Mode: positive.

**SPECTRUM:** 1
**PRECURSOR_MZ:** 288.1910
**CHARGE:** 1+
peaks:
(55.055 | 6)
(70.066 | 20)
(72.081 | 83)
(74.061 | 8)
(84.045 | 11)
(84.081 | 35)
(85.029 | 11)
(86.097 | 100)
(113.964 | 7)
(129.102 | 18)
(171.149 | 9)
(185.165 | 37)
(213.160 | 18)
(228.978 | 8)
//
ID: Tentatively Ile-Val-Gly, CCC(C)C(N)C(=O)NC(C(=O)NCC(=O)O)C(C)C or a related isomer (C13H25N3O4, [M+H]+). Likely class: Polypeptides. Confidence 0.51. RT 0.8 min.
Peak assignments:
  213.160 = C11H21N2O2+ (loss of C2H5NO2)
  185.165 = C10H21N2O+
  171.149 = C9H19N2O+
  129.102 = C6H13N2O+
  86.097 = C5H12N+
  85.029 = C4H5O2+
  84.081 = C5H10N+
  84.045 = C4H6NO+
  74.061 = C3H8NO+
  72.081 = C4H10N+
  70.066 = C4H8N+
  55.055 = C4H7+
Ranked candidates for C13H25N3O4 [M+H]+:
  Ile-Val-Gly, CCC(C)C(N)C(=O)NC(C(=O)NCC(=O)O)C(C)C (43%)
  Val-Ile-Gly, CCC(C)C(NC(=O)C(N)C(C)C)C(=O)NCC(=O)O (4%)
  not listed (53%)

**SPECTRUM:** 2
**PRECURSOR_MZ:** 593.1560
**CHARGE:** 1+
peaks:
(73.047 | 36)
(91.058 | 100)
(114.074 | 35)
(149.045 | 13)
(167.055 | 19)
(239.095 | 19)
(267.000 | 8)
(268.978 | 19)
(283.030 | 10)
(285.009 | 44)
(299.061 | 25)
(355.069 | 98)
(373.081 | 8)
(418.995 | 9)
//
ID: Likely siloxane background ion. Confidence 0.95. RT 3.7 min.

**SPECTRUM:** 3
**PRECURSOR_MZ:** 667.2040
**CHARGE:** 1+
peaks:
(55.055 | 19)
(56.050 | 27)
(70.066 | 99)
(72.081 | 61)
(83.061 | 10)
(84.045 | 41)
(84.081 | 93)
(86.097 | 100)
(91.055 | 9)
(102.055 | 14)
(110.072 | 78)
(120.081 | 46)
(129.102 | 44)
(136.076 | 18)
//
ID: Low-mass fragments fit 120.081 C8H10N+, 110.072 C5H8N3+, 102.055 C4H8NO2+, 91.055 C7H7+, 86.097 C5H12N+, 84.081 C5H10N+, 84.045 C4H6NO+, 83.061 C4H7N2+, 72.081 C4H10N+, 70.066 C4H8N+, 56.050 C3H6N+, 55.055 C4H7+. Commonly read as 120.081 (phenylalanine immonium), 110.072 (histidine immonium), 84.081 (lysine or pipecolate immonium), though other structures fit. RT 5.8 min.

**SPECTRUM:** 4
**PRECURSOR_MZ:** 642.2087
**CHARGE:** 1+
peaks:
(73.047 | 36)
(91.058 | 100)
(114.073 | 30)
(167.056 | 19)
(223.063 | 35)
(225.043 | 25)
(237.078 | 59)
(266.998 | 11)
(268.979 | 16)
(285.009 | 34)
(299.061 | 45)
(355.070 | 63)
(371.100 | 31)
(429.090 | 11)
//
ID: Likely siloxane background ion. Confidence 0.95. RT 4.2 min.

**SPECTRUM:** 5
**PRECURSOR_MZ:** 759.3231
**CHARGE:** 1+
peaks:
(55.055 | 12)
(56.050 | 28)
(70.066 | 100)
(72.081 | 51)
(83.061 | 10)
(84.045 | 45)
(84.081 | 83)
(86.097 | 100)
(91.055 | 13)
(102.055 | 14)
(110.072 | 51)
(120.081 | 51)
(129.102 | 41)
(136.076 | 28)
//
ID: Ranked ion formulas (unconfirmed): C28H51N6O18+ 0.71. If right, neutral C28H50N6O18, [M+H]+. If C28H51N6O18+: assigned ions: 136.076 C8H10NO+, 129.102 C6H13N2O+, 120.081 C8H10N+, 110.072 C5H8N3+, 102.055 C4H8NO2+, 91.055 C7H7+, 86.097 C5H12N+, 84.081 C5H10N+, 84.045 C4H6NO+, 83.061 C4H7N2+, 72.081 C4H10N+, 70.066 C4H8N+, 56.050 C3H6N+, 55.055 C4H7+. RT 2.5 min.

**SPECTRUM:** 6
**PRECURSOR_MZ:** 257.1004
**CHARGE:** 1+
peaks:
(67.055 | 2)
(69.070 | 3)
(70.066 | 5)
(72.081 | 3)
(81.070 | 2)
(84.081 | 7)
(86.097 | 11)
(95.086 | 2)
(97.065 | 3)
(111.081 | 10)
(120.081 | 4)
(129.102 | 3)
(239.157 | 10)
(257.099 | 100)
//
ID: Low-mass fragments fit 120.081 C8H10N+, 97.065 C6H9O+, 95.086 C7H11+, 86.097 C5H12N+, 84.081 C5H10N+, 81.070 C6H9+, 72.081 C4H10N+, 70.066 C4H8N+, 69.070 C5H9+, 67.055 C5H7+. Commonly read as 120.081 (phenylalanine immonium), 86.097 (leucine or isoleucine immonium), 84.081 (lysine or pipecolate immonium), though other structures fit. RT 2.3 min.

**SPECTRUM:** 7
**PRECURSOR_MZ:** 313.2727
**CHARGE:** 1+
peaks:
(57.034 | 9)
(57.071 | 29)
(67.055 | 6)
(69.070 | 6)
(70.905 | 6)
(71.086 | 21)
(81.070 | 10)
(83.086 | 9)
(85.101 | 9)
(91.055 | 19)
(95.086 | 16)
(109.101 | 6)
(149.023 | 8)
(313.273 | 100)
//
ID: Tentatively the lipid MG 16:0 (C19H38O4, [M+H-H2O]+). Confidence 0.58. RT 4.5 min.
Peak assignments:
  313.273 = C19H37O3+ precursor
  109.101 = C8H13+
  95.086 = C7H11+
  91.055 = C7H7+
  85.101 = C6H13+
  83.086 = C6H11+
  81.070 = C6H9+
  71.086 = C5H11+
  69.070 = C5H9+
  67.055 = C5H7+
  57.071 = C4H9+
  57.034 = C3H5O+

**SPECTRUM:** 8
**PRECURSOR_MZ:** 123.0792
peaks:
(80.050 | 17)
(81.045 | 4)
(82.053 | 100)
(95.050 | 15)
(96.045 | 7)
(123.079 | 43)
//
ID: Precursor loses C2H4 to 95.050. Low-mass fragments fit 95.050 C6H7O+, 80.050 C5H6N+. RT 5.2 min.

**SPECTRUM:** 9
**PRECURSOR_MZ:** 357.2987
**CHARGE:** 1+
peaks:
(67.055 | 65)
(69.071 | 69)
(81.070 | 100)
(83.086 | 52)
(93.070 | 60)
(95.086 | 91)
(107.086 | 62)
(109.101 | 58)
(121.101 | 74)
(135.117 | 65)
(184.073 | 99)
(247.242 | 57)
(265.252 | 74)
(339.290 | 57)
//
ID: Precursor loses H2O to 339.290. Low-mass fragments fit 135.117 C10H15+, 121.101 C9H13+, 109.101 C8H13+, 107.086 C8H11+, 95.086 C7H11+, 93.070 C7H9+, 83.086 C6H11+, 81.070 C6H9+, 69.071 C5H9+, 67.055 C5H7+. RT 3.4 min.

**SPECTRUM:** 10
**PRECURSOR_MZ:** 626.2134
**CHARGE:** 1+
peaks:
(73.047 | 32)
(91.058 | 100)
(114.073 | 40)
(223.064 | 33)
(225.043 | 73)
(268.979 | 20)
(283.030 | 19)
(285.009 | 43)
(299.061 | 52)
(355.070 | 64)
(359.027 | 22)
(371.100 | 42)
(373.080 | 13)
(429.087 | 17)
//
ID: Likely siloxane background ion. Confidence 0.95. RT 4.5 min.

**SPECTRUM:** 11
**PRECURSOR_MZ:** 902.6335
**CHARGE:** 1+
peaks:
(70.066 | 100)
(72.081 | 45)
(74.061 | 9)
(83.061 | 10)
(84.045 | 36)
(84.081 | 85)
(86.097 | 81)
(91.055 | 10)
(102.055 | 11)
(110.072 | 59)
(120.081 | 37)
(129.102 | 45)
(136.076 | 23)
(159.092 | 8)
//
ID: Low-mass fragments fit 159.092 C10H11N2+, 120.081 C8H10N+, 110.072 C5H8N3+, 102.055 C4H8NO2+, 91.055 C7H7+, 86.097 C5H12N+, 84.081 C5H10N+, 84.045 C4H6NO+, 83.061 C4H7N2+, 74.061 C3H8NO+, 72.081 C4H10N+, 70.066 C4H8N+. Commonly read as 120.081 (phenylalanine immonium), 110.072 (histidine immonium), 84.081 (lysine or pipecolate immonium), though other structures fit. RT 5.9 min.

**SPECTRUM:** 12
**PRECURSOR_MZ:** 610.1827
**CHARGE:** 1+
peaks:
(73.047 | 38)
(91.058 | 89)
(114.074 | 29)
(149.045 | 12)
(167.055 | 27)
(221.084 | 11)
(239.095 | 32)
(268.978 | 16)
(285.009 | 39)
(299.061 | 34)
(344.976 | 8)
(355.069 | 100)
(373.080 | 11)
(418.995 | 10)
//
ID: Likely siloxane background ion. Confidence 0.95. RT 5.4 min.

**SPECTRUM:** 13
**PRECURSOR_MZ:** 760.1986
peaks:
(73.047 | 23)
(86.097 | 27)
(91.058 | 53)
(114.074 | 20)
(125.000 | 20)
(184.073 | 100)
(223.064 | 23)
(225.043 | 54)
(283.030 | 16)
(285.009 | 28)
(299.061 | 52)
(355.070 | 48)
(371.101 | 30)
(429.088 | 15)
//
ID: Likely siloxane background ion. Confidence 0.95. RT 5.0 min.

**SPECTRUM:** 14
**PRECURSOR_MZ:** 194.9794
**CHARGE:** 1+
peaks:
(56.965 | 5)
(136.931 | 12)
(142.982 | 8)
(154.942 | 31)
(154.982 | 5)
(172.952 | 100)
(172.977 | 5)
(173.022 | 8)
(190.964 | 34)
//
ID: Likely inorganic or metal-containing ion. Confidence 0.65. RT 1.2 min.

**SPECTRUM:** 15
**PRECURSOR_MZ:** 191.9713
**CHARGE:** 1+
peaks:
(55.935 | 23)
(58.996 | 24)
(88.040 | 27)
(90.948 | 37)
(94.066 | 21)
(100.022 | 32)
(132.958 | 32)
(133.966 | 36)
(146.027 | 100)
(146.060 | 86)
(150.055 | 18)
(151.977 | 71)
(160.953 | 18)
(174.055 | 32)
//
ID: Likely inorganic or metal-containing ion. Confidence 0.80. RT 0.8 min.

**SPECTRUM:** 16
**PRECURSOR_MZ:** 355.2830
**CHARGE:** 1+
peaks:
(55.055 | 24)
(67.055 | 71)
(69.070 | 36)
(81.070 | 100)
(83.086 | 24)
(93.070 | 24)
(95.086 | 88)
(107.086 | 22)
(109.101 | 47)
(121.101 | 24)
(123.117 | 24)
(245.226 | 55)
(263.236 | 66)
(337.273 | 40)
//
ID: Ion C21H39O4+, likely [M+H]+ of C21H38O4; structure open. Confidence 0.97. RT 3.1 min.
Peak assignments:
  337.273 = C21H37O3+ (loss of H2O)
  263.236 = C18H31O+ (loss of C3H8O3)
  245.226 = C18H29+
  123.117 = C9H15+
  121.101 = C9H13+
  109.101 = C8H13+
  107.086 = C8H11+
  95.086 = C7H11+
  93.070 = C7H9+
  83.086 = C6H11+
  81.070 = C6H9+
  69.070 = C5H9+
  67.055 = C5H7+
  55.055 = C4H7+

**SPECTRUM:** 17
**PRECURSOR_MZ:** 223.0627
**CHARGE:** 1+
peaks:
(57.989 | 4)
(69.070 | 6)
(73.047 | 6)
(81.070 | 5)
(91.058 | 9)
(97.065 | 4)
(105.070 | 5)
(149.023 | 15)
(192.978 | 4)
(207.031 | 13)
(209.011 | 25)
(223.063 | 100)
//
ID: Likely metal adduct ion. Confidence 0.55. RT 3.7 min.

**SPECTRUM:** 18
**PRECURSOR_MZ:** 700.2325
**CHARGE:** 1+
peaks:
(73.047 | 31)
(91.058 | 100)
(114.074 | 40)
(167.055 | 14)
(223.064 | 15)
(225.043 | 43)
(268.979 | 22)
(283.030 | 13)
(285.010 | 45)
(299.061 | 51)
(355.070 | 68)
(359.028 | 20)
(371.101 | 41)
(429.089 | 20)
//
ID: Likely siloxane background ion. Confidence 0.95. RT 5.1 min.

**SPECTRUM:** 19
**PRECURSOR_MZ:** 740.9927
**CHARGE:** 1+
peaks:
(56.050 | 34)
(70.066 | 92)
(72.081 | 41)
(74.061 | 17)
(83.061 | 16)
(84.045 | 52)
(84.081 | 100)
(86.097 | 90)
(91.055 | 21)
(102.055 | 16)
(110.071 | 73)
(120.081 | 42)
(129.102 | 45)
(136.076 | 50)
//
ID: Low-mass fragments fit 120.081 C8H10N+, 110.071 C5H8N3+, 102.055 C4H8NO2+, 91.055 C7H7+, 86.097 C5H12N+, 84.081 C5H10N+, 84.045 C4H6NO+, 83.061 C4H7N2+, 74.061 C3H8NO+, 72.081 C4H10N+, 70.066 C4H8N+, 56.050 C3H6N+. Commonly read as 120.081 (phenylalanine immonium), 110.071 (histidine immonium), 91.055 (benzyl or tropylium), though other structures fit. RT 2.4 min.

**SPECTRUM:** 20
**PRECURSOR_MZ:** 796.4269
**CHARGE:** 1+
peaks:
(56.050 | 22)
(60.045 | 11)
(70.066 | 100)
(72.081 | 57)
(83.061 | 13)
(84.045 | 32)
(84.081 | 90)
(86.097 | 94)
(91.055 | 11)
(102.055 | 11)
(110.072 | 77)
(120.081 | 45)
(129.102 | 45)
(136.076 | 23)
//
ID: Low-mass fragments fit 120.081 C8H10N+, 110.072 C5H8N3+, 102.055 C4H8NO2+, 91.055 C7H7+, 86.097 C5H12N+, 84.081 C5H10N+, 84.045 C4H6NO+, 83.061 C4H7N2+, 72.081 C4H10N+, 70.066 C4H8N+, 60.045 C2H6NO+, 56.050 C3H6N+. Commonly read as 120.081 (phenylalanine immonium), 110.072 (histidine immonium), 84.081 (lysine or pipecolate immonium), though other structures fit. RT 2.7 min.

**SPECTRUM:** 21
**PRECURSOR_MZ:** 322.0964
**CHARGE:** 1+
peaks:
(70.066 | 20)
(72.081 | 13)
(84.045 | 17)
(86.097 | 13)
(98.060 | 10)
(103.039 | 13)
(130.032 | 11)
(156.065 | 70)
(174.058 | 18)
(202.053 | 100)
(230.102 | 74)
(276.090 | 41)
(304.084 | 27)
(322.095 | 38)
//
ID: Low-mass fragments fit 103.039 C4H7O3+, 98.060 C5H8NO+, 86.097 C5H12N+, 84.045 C4H6NO+, 72.081 C4H10N+, 70.066 C4H8N+. Commonly read as 84.045 (glutamate or glutamine fragment), 70.066 (proline immonium), though other structures fit. RT 2.2 min.

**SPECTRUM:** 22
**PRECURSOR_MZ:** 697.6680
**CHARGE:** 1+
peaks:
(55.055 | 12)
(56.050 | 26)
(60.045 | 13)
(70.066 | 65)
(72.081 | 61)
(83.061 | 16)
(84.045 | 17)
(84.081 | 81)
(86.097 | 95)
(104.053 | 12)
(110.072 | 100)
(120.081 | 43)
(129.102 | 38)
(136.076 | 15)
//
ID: Low-mass fragments fit 136.076 C8H10NO+, 120.081 C8H10N+, 110.072 C5H8N3+, 86.097 C5H12N+, 84.081 C5H10N+, 84.045 C4H6NO+, 83.061 C4H7N2+, 72.081 C4H10N+, 70.066 C4H8N+, 60.045 C2H6NO+, 56.050 C3H6N+, 55.055 C4H7+. Commonly read as 136.076 (tyrosine immonium), 120.081 (phenylalanine immonium), 110.072 (histidine immonium), though other structures fit. RT 5.8 min.

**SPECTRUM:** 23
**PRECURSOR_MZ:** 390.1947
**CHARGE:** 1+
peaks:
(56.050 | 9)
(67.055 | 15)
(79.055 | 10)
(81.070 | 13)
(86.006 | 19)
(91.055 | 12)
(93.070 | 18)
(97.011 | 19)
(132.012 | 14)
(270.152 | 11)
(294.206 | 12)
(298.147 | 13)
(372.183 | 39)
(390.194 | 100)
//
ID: Ranked ion formulas (unconfirmed): C18H32NO6S+ 0.34. Low-mass fragments fit 93.070 C7H9+, 91.055 C7H7+, 81.070 C6H9+, 79.055 C6H7+, 67.055 C5H7+, 56.050 C3H6N+. Commonly read as 91.055 (benzyl or tropylium), though other structures fit. RT 2.4 min.

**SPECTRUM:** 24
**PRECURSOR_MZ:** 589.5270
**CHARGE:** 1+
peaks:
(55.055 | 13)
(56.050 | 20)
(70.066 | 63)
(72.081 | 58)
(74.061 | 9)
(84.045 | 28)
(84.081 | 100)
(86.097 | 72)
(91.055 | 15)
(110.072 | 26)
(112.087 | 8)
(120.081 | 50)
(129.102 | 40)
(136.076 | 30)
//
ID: Ranked ion formulas (unconfirmed): C37H69N2O3+ 0.18. Low-mass fragments fit 120.081 C8H10N+, 112.087 C5H10N3+, 110.072 C5H8N3+, 91.055 C7H7+, 86.097 C5H12N+, 84.081 C5H10N+, 84.045 C4H6NO+, 74.061 C3H8NO+, 72.081 C4H10N+, 70.066 C4H8N+, 56.050 C3H6N+, 55.055 C4H7+. Commonly read as 120.081 (phenylalanine immonium), 110.072 (histidine immonium), 86.097 (leucine or isoleucine immonium), though other structures fit. RT 2.5 min.

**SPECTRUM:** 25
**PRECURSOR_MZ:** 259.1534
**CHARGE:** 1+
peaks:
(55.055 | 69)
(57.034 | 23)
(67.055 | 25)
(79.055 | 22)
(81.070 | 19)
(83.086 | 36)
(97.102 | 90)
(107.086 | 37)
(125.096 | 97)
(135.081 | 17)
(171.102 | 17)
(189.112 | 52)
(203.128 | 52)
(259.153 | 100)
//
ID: Ion C13H23O5+, likely [M+H]+ of C13H22O5; structure open. Likely class: Fatty Acyls. Confidence 0.87. RT 2.5 min.
Peak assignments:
  259.153 = C13H23O5+ precursor
  203.128 = C10H19O4+ (loss of C3H4O)
  189.112 = C9H17O4+ (loss of C4H6O)
  171.102 = C9H15O3+ (loss of C4H8O2)
  135.081 = C9H11O+
  125.096 = C8H13O+
  107.086 = C8H11+
  97.102 = C7H13+
  83.086 = C6H11+
  81.070 = C6H9+
  79.055 = C6H7+
  67.055 = C5H7+
  57.034 = C3H5O+
  55.055 = C4H7+
Ranked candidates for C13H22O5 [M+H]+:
  COC(=O)CCCCCCCC(=O)OCC1CO1 (in silico) (5%)
  9-[(3-methyloxiran-2-yl)methoxy]-9-oxononanoic acid, CC1OC1COC(=O)CCCCCCCC(=O)O (4%)
  10-(oxiran-2-ylmethoxy)-10-oxodecanoic acid, O=C(O)CCCCCCCCC(=O)OCC1CO1 (3%)
  not listed (88%)

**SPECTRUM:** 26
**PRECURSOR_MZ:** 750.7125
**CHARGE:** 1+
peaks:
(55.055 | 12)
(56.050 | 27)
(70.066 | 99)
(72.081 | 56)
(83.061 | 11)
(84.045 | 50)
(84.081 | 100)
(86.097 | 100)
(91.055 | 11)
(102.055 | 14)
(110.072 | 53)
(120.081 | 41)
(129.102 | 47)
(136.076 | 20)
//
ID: Ranked ion formulas (unconfirmed): C51H92NO2+ 0.61. If C51H92NO2+: main product ions: 91.055 C7H7+, 55.055 C4H7+. RT 2.6 min.

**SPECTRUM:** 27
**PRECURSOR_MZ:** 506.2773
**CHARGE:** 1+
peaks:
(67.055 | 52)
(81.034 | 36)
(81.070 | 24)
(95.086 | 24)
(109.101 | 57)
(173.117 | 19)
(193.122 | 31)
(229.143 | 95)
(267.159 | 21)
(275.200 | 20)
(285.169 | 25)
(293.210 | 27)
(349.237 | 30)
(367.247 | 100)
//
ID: Ranked ion formulas (unconfirmed): C24H44NO8S+ 0.33. Low-mass fragments fit 109.101 C8H13+, 95.086 C7H11+, 81.070 C6H9+, 81.034 C5H5O+, 67.055 C5H7+. RT 2.5 min.

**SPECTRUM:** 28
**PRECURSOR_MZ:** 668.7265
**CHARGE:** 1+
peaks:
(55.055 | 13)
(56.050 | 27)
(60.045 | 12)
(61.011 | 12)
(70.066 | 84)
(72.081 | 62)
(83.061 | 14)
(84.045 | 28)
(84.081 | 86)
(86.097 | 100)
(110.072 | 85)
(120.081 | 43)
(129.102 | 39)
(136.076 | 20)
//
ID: Low-mass fragments fit 120.081 C8H10N+, 110.072 C5H8N3+, 86.097 C5H12N+, 84.081 C5H10N+, 84.045 C4H6NO+, 83.061 C4H7N2+, 72.081 C4H10N+, 70.066 C4H8N+, 60.045 C2H6NO+, 56.050 C3H6N+, 55.055 C4H7+. Commonly read as 120.081 (phenylalanine immonium), 110.072 (histidine immonium), 84.081 (lysine or pipecolate immonium), though other structures fit. RT 5.8 min.

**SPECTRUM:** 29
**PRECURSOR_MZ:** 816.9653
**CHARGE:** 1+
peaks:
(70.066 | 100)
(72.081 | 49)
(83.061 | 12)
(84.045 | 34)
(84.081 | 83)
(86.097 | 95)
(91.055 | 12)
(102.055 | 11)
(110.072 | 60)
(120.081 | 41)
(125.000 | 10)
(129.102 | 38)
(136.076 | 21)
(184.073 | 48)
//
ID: Low-mass fragments fit 120.081 C8H10N+, 110.072 C5H8N3+, 102.055 C4H8NO2+, 91.055 C7H7+, 86.097 C5H12N+, 84.081 C5H10N+, 84.045 C4H6NO+, 83.061 C4H7N2+, 72.081 C4H10N+, 70.066 C4H8N+. Commonly read as 120.081 (phenylalanine immonium), 110.072 (histidine immonium), 84.081 (lysine or pipecolate immonium), though other structures fit. RT 5.8 min.

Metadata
Organism or sample type: Golden Syrian hamster
Acquired on: Q Exactive Plus
Study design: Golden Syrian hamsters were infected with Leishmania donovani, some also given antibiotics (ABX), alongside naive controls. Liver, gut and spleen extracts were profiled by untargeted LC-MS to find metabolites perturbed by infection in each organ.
Health: uninfected
Material: gut
Treatment: no antibiotics
Method: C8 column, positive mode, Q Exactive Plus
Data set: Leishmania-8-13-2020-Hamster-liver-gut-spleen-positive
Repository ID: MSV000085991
